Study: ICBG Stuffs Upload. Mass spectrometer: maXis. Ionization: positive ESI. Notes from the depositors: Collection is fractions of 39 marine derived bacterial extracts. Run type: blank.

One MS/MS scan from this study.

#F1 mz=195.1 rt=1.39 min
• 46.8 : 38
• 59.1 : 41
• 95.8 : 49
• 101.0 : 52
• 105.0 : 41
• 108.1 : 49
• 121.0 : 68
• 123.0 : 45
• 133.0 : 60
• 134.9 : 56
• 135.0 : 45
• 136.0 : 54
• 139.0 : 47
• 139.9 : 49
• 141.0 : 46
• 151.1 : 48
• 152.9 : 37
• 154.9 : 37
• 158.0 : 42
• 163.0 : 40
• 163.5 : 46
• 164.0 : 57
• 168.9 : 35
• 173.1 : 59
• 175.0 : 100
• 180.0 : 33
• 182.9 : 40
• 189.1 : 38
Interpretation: Tentative composition C9H16NaO3+. This spectrum alone may not be enough to confirm it.
